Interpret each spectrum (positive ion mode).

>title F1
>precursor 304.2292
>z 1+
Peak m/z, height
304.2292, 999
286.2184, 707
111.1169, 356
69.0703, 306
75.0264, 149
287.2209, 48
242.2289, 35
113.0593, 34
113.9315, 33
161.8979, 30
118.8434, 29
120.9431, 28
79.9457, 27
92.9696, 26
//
Losses from the precursor: H2O to 286.2184. Small ions: 111.1169 C8H15+, 69.0703 C5H9+. Ranked ion formulas (unconfirmed): C16H34NO2S+ 0.47. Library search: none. It comes off at 771 s.

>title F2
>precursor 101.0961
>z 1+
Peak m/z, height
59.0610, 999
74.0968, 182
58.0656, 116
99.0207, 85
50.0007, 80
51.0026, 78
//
Small ions: 59.0610 C2H7N2+, 58.0656 C3H8N+. No formula scored well. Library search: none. It comes off at 771 s.

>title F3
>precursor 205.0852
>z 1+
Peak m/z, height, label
149.0228, 999, C8H5O3+
87.0442, 131, C4H7O2+
57.0704, 105, C4H9+
125.8780, 75, 
190.9266, 75, 
//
The ion is C12H13O3+. It comes off at 776 s.
Candidates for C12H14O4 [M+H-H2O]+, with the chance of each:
Diethyl phthalate, CCOC(=O)c1ccccc1C(=O)OCC, p=30%
Monobutyl phthalate, CCCCOC(=O)c1ccccc1C(=O)O, p=6%
none of these, p=64%

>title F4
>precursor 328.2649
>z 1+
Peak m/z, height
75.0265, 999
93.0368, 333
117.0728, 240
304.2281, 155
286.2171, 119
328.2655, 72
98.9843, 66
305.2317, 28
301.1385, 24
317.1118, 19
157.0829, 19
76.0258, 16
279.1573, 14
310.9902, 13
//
Losses from the precursor: C3H6 to 286.2171. Ranked ion formulas (unconfirmed): C19H38NOS+ 0.09. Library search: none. It comes off at 801 s.

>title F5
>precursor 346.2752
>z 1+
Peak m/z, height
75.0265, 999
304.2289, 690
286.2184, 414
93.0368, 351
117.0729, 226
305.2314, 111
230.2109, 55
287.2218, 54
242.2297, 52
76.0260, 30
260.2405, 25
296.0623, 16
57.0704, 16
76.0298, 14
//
Losses from the precursor: C3H6 to 304.2289. Ranked ion formulas (unconfirmed): C19H40NO2S+ 0.11. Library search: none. It comes off at 768 s.

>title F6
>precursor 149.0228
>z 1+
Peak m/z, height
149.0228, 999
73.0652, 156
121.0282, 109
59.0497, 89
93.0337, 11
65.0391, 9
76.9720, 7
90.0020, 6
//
The ion is C8H5O3+. It comes off at 777 s.

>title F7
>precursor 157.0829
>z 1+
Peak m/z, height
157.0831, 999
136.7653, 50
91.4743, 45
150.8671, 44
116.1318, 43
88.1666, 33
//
The ion is C6H14NaO3+. Another ion of the same compound would help confirm this. It comes off at 787 s.

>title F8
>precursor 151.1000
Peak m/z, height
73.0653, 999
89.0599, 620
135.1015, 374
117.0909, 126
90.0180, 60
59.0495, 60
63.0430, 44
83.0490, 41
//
No formula scored well. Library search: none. It comes off at 777 s.

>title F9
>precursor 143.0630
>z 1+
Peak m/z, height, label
143.0629, 999, C6H11N2S+ precursor
69.0451, 394, C3H5N2+
75.0265, 97, C3H7S+
96.0321, 48, 
98.1075, 46, 
//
Ion C6H11N2S+, likely [M+H]+ of C6H10N2S; structure open. It comes off at 787 s.
Candidates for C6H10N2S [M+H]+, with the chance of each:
3-imidazol-1-ylpropane-1-thiol, SCCCn1ccnc1, p=22%
none of these, p=78%

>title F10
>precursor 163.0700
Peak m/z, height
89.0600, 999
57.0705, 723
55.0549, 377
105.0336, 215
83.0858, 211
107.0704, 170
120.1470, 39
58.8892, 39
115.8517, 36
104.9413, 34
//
Small ions: 107.0704 C4H11O3+, 89.0600 C4H9O2+. Ranked ion formulas (unconfirmed): C5H11N2O4+ 0.43. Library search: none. It comes off at 797 s.

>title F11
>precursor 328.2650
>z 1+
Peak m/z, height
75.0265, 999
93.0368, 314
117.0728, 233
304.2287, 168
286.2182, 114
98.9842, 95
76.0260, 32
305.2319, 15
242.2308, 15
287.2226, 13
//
Losses from the precursor: C3H6 to 286.2182. Ranked ion formulas (unconfirmed): C19H38NOS+ 0.15. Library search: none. It comes off at 769 s.

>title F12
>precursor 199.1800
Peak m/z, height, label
74.0968, 999, C4H12N+
199.1799, 504, C11H23N2O+ precursor
100.0759, 162, C5H10NO+
69.0703, 157, C5H9+
111.1167, 105, C8H15+
136.9314, 67, 
136.9216, 65, 
114.9628, 63, 
122.0133, 62, 
90.0167, 62, 
108.0064, 58, 
54.9510, 46, 
//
Ion C11H23N2O+, likely [M+H]+ of C11H22N2O; structure open. Likely class: Organic carbonic acids and derivatives. It comes off at 808 s.
Candidates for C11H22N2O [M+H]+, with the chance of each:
3-cyclohexyl-1,1-diethylurea, CCN(CC)C(=O)NC1CCCCC1, p=21%
none of these, p=79%

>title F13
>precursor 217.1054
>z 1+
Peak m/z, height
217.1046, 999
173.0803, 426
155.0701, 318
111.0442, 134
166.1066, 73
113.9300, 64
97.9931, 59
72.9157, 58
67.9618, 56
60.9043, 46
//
Small ions: 155.0701 C8H11O3+, 111.0442 C6H7O2+. Ranked ion formulas (unconfirmed): C10H17O5+ 0.26. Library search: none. It comes off at 767 s.

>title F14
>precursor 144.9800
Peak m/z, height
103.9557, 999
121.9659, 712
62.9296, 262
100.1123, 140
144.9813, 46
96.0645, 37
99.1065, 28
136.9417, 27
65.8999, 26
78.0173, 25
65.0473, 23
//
Likely inorganic or metal-containing ion. It comes off at 807 s.

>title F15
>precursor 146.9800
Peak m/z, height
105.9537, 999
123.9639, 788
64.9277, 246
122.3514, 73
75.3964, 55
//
Likely inorganic or metal-containing ion. It comes off at 778 s.

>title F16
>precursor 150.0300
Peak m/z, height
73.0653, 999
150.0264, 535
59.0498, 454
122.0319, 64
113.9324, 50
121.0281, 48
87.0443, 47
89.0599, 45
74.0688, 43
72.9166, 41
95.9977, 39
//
Small ions: 73.0653 C4H9O+. No formula scored well. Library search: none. It comes off at 777 s.

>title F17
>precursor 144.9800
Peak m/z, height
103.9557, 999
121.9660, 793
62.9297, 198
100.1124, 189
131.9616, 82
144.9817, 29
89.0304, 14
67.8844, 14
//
Likely inorganic or metal-containing ion. It comes off at 775 s.

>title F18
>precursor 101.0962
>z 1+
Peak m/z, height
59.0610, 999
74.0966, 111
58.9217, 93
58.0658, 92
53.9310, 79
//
Small ions: 59.0610 C2H7N2+, 58.0658 C3H8N+. No formula scored well. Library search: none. It comes off at 792 s.

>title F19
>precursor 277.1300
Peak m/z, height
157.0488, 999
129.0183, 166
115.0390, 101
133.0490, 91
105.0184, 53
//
Small ions: 115.0390 C5H7O3+, 105.0184 C3H5O4+. No formula scored well. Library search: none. It comes off at 805 s.

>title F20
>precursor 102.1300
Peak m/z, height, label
102.1277, 999, C6H16N+ precursor
74.0969, 105, C4H12N+
58.0656, 103, C3H8N+
72.0815, 20, C4H10N+
59.0735, 17, 
53.0027, 16, 
//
Ion C6H16N+, likely [M+H]+ of C6H15N; structure open. Likely class: Organonitrogen compounds. It comes off at 768 s.
Candidates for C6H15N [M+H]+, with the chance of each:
Triethylamine, CCN(CC)CC, p=32%
hexylamine, CCCCCCN, p=23%
methanidyl(pentan-2-yl)azanium, [CH2-][NH2+]C(C)CCC, p=6%
N,N-dimethylbutylamine, CCCCN(C)C, p=3%
none of these, p=36%

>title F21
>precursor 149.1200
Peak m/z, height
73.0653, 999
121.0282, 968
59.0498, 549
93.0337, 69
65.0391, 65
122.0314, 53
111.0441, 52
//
No formula scored well. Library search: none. It comes off at 797 s.

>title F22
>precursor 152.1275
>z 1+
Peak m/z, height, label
73.0652, 999, C4H9O+ (*CCOCC)
89.0601, 666, C4H9O2+
135.1015, 359, C6H15O3+
117.0910, 112, C6H13O2+
65.0506, 74, 
72.9155, 72, 
141.0913, 68, 
75.0039, 65, 
70.9141, 60, 
59.0498, 60, C3H7O+
132.0550, 60, 
//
Likely 2-(2-Ethoxyethoxy)ethanol, CCOCCOCCO (C6H14O3, [M+NH4]+). Likely class: Organooxygen compounds. It comes off at 800 s.
Candidates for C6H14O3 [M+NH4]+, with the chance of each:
2-(2-Ethoxyethoxy)ethanol, CCOCCOCCO, p=80%
none of these, p=20%

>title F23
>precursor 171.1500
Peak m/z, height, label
171.1491, 999, C9H19N2O+ precursor
89.0712, 424, C3H9N2O+
72.0449, 237, C3H6NO+
148.8115, 88, 
68.0380, 84, 
51.0237, 75, C4H3+
52.9871, 65, 
//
Ion C9H19N2O+, likely [M+H]+ of C9H18N2O; structure open. It comes off at 785 s.

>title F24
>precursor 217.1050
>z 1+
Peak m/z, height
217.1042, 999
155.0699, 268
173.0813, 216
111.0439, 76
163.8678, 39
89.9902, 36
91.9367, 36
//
Ranked ion formulas (unconfirmed): C10H17O5+ 0.25. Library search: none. It comes off at 799 s.

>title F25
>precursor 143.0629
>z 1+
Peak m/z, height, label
143.0629, 999, C6H11N2S+ precursor
69.0451, 371, C3H5N2+
75.0263, 103, C3H7S+
139.8724, 61, 
113.9284, 58, 
//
Ion C6H11N2S+, likely [M+H]+ of C6H10N2S; structure open. It comes off at 766 s.
Candidates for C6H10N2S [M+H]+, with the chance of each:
3-imidazol-1-ylpropane-1-thiol, SCCCn1ccnc1, p=48%
1-imidazol-1-ylpropane-2-thiol, CC(S)Cn1ccnc1, p=3%
none of these, p=49%

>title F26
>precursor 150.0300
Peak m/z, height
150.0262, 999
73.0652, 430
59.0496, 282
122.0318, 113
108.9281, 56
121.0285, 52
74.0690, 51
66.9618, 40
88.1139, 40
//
Small ions: 73.0652 C4H9O+, 59.0496 C3H7O+. No formula scored well. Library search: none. It comes off at 803 s.

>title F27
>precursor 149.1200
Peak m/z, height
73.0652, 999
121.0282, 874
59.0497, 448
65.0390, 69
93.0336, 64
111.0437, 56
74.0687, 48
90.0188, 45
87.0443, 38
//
No formula scored well. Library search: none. It comes off at 775 s.

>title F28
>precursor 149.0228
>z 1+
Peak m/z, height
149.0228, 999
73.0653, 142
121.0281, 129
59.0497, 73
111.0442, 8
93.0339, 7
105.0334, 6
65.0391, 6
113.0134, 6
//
The ion is C8H5O3+. It comes off at 799 s.

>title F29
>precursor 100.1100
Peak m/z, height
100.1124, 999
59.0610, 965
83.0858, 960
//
Best ion formula, uncertain: C6H14N+. It comes off at 787 s.

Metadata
Listed for the study as a whole: Bacteria, Fungi
Acquired on: Q Exactive Plus
Study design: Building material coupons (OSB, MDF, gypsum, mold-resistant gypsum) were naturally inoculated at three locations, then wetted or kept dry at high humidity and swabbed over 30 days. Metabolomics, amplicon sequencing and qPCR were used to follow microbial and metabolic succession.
Material: building material coupon swab
Setting: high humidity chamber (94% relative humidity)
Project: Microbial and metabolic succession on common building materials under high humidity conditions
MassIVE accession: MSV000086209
